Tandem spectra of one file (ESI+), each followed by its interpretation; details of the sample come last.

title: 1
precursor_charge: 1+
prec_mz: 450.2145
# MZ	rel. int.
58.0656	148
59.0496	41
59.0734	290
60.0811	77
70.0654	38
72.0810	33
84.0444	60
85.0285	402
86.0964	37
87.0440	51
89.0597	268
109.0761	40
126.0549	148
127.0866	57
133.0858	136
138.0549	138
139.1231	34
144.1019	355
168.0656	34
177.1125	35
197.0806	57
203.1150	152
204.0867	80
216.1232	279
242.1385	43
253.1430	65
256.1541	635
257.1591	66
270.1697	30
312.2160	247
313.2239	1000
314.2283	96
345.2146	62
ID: Low-mass fragments fit 144.1019 C7H14NO2+, 138.0549 C7H8NO2+, 127.0866 C6H11N2O+, 126.0549 C6H8NO2+, 89.0597 C4H9O2+, 87.0440 C4H7O2+, 85.0285 C4H5O2+, 84.0444 C4H6NO+, 60.0811 C3H10N+, 58.0656 C3H8N+. Commonly read as 89.0597 (polyethylene glycol unit), 85.0285 (the acylcarnitine marker), though other structures fit. Ranked ion formulas (unconfirmed): C20H36NO8S+ (97% of fragment height). RT = 183 s

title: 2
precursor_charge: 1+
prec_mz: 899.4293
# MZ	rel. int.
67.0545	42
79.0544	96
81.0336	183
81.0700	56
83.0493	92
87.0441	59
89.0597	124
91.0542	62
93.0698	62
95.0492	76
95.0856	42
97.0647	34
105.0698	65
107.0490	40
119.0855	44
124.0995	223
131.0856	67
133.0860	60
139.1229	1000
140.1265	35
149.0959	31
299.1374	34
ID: Low-mass fragments fit 139.1229 C8H15N2+, 131.0856 C10H11+, 105.0698 C8H9+, 95.0492 C6H7O+, 93.0698 C7H9+, 91.0542 C7H7+, 89.0597 C4H9O2+, 87.0441 C4H7O2+, 83.0493 C5H7O+, 81.0700 C6H9+, 81.0336 C5H5O+, 79.0544 C6H7+. RT = 268 s

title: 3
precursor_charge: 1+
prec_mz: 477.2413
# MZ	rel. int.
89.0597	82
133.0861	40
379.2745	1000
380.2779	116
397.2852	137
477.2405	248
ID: Mass differences fit SO3 to 397.2852. Low-mass fragments fit 89.0597 C4H9O2+. Ranked ion formulas (unconfirmed): C25H37N2O5S+ (79% of fragment height). RT = 271 s

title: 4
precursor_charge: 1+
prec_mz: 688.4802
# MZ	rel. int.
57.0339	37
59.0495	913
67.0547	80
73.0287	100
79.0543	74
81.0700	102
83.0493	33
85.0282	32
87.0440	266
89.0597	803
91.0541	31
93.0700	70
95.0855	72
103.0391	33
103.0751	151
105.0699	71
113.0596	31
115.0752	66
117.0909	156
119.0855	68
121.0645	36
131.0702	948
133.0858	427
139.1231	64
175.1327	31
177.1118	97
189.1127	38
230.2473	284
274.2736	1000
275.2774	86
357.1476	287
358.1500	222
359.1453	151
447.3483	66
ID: Ion formula probably C33H70NO13+. This scan alone may not settle the call. RT = 330 s.
Peaks: 59.0495 C3H7O+; 67.0547 C5H7+; 73.0287 C3H5O2+; 79.0543 C6H7+; 81.0700 C6H9+; 87.0440 C4H7O2+; 89.0597 C4H9O2+; 93.0700 C7H9+; 95.0855 C7H11+; 103.0751 C5H11O2+; 105.0699 C8H9+; 115.0752 C6H11O2+; 117.0909 C6H13O2+; 119.0855 C9H11+; 131.0702 C6H11O3+; 177.1118 C8H17O4+; 230.2473 C14H32NO+; 274.2736 C16H36NO2+; 358.1500 C16H24NO8+

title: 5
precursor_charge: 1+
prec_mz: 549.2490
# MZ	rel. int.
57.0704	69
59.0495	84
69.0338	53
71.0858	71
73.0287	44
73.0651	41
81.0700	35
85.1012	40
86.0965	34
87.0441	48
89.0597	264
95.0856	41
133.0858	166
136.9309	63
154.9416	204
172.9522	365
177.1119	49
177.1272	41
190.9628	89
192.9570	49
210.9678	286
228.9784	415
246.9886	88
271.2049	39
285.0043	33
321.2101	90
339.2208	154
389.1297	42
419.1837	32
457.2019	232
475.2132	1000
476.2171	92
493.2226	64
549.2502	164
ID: Low-mass fragments fit 89.0597 C4H9O2+, 71.0858 C5H11+, 69.0338 C4H5O+, 59.0495 C3H7O+, 57.0704 C4H9+. Commonly read as 89.0597 (polyethylene glycol unit), though other structures fit. Ranked ion formulas (unconfirmed): C27H42NaO8S+ (93% of fragment height). RT = 360 s

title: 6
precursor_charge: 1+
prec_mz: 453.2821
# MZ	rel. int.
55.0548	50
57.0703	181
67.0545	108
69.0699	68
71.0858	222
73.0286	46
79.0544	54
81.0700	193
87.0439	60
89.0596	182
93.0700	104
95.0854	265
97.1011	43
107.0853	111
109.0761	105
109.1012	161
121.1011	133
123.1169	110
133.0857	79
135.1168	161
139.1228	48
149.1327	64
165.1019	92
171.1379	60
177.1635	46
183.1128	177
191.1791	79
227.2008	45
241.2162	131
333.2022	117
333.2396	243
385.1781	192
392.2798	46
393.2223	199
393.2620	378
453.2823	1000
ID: Mass differences fit C2H4O2 to 393.2620. Low-mass fragments fit 171.1379 C10H19O2+, 149.1327 C11H17+, 139.1228 C8H15N2+, 135.1168 C10H15+, 123.1169 C9H15+, 121.1011 C9H13+, 109.1012 C8H13+, 109.0761 C6H9N2+, 107.0853 C8H11+, 97.1011 C7H13+, 95.0854 C7H11+, 93.0700 C7H9+, 89.0596 C4H9O2+, 87.0439 C4H7O2+, 81.0700 C6H9+, 79.0544 C6H7+, 73.0286 C3H5O2+, 71.0858 C5H11+, 69.0699 C5H9+, 67.0545 C5H7+, 57.0703 C4H9+, 55.0548 C4H7+. Commonly read as 89.0596 (polyethylene glycol unit), though other structures fit. RT = 380 s

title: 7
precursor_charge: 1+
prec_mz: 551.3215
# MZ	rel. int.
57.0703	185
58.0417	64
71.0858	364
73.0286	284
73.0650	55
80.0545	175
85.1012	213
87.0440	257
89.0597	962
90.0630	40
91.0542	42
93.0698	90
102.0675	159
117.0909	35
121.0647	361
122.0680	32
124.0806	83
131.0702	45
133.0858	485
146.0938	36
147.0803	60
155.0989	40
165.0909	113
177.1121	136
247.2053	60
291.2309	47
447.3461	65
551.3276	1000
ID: Ranked ion formulas (unconfirmed): C30H47O9+ (92% of fragment height). If C30H47O9+: assigned ions: 291.2309 C19H31O2+, 247.2053 C17H27O+, 177.1121 C8H17O4+, 165.0909 C10H13O2+, 147.0803 C10H11O+, 131.0702 C6H11O3+, 121.0647 C8H9O+, 93.0698 C7H9+, 91.0542 C7H7+, 89.0597 C4H9O2+, 87.0440 C4H7O2+, 85.1012 C6H13+, 73.0650 C4H9O+, 73.0286 C3H5O2+, 71.0858 C5H11+, 57.0703 C4H9+. RT = 394 s

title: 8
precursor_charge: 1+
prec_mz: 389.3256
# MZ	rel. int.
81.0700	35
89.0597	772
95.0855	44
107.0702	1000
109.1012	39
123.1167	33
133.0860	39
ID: [M+H]+ of C22H44O5; a weak lead is 2-(2-hydroxyethoxy)ethyl 12-hydroxyoctadecanoate, CCCCCCC(O)CCCCCCCCCCC(=O)OCCOCCO or something close to it. RT = 409 s.
Chance of each structure for C22H44O5 [M+H]+: 2-(2-hydroxyethoxy)ethyl 12-hydroxyoctadecanoate, CCCCCCC(O)CCCCCCCCCCC(=O)OCCOCCO: 0.30; CCCCCCCCC(O)CCCCCCCCC(=O)OCCOCCO (in silico): 0.03; something else: 0.67
Peaks: 95.0855 C7H11+; 107.0702 C4H11O3+

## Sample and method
Sample origin: Homo sapiens
Mass spectrometer: Q Exactive
Study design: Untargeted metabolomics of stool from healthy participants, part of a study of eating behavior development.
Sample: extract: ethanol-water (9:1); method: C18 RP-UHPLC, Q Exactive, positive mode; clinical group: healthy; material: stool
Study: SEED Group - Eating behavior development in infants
